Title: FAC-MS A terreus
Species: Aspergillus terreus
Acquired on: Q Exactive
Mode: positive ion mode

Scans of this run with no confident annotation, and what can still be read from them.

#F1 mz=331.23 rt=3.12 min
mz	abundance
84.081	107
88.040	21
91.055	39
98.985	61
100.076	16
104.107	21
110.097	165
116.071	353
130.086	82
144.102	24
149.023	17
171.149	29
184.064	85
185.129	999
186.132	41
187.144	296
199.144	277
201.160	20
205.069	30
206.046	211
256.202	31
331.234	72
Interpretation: Fragments with one fitting formula: 130.086 C6H12NO2+, 116.071 C5H10NO2+, 110.097 C7H12N+, 84.081 C5H10N+.

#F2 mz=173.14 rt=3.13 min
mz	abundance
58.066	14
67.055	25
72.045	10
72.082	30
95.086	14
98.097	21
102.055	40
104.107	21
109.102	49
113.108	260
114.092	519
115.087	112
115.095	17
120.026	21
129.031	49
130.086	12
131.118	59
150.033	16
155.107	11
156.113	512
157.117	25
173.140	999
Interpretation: Fragments with one fitting formula: 156.113 C7H14N3O+, 131.118 C6H15N2O+, 115.087 C5H11N2O+, 114.092 C6H12NO+, 113.108 C6H13N2+, 102.055 C4H8NO2+.

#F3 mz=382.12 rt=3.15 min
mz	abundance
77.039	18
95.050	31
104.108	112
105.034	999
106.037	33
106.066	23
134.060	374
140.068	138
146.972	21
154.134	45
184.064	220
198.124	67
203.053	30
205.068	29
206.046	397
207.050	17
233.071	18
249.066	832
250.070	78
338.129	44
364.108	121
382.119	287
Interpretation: Fragments with one fitting formula: 104.108 C5H14NO+.

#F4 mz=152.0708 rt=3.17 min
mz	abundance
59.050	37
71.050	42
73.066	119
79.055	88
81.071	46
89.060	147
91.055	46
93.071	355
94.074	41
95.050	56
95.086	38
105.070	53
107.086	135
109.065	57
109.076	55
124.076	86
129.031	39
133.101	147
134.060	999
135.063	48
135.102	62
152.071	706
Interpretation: Fragments with one fitting formula: 124.076 C7H10NO+, 109.065 C7H9O+, 105.070 C8H9+, 95.050 C6H7O+, 93.071 C7H9+, 89.060 C4H9O2+.

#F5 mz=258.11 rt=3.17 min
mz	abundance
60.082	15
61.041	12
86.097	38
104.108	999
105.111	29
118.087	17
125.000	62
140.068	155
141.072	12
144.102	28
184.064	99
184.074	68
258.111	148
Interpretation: Fragments with one fitting formula: 104.108 C5H14NO+.

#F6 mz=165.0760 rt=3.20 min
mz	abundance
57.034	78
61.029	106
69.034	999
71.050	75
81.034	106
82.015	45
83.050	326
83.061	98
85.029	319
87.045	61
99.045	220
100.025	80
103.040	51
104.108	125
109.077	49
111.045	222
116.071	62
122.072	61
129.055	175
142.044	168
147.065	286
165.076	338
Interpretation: Fragments with one fitting formula: 147.065 C6H11O4+, 122.072 C6H8N3+, 116.071 C5H10NO2+, 103.040 C4H7O3+, 99.045 C5H7O2+.

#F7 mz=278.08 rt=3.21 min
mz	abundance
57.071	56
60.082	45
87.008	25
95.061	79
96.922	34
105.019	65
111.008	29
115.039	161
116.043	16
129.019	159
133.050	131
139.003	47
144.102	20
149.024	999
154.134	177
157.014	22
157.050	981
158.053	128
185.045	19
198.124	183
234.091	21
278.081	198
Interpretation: Fragments with one fitting formula: 157.050 C7H9O4+, 154.134 C8H16N3+, 133.050 C5H9O4+, 129.019 C5H5O4+, 115.039 C5H7O3+, 105.019 C3H5O4+, 95.061 C5H7N2+.

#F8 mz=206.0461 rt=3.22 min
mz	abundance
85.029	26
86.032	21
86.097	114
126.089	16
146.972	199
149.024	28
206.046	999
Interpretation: Fragments with one fitting formula: 85.029 C4H5O2+.

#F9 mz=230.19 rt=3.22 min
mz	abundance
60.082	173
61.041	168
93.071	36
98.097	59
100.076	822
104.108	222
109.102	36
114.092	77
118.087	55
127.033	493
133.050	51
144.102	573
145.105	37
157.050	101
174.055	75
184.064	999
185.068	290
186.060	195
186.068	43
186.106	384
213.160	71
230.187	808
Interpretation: Fragments with one fitting formula: 98.097 C6H12N+.

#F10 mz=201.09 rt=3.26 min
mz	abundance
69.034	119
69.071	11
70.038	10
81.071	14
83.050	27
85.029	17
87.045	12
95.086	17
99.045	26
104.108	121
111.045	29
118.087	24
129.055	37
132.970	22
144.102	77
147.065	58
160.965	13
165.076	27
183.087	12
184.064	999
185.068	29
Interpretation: Fragments with one fitting formula: 104.108 C5H14NO+.

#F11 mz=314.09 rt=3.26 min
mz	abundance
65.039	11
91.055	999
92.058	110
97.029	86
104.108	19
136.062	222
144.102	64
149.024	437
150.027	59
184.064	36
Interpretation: Fragments with one fitting formula: 144.102 C7H14NO2+, 136.062 C5H6N5+, 97.029 C5H5O2+, 91.055 C7H7+.

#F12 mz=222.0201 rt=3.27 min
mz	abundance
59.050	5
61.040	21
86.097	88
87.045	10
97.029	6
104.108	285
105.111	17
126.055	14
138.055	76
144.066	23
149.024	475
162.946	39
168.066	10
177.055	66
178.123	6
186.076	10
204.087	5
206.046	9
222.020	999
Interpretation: Unassigned.

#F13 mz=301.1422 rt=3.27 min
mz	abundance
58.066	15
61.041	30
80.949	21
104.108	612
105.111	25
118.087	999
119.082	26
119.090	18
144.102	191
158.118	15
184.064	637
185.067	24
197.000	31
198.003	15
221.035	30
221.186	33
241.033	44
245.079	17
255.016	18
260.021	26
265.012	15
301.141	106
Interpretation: Fragments with one fitting formula: 144.102 C7H14NO2+, 118.087 C5H12NO2+, 104.108 C5H14NO+.

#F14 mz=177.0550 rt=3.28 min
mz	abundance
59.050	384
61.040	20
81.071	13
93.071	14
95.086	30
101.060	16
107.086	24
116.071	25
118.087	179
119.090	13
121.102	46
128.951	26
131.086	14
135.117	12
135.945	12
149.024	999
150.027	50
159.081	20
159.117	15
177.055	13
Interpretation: No annotation.

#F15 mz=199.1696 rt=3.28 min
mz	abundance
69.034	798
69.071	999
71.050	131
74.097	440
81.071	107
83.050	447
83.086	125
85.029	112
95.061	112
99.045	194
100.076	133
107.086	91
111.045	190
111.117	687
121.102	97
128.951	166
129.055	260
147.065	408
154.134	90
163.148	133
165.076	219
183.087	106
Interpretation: Fragments with one fitting formula: 154.134 C8H16N3+, 111.117 C8H15+, 99.045 C5H7O2+.
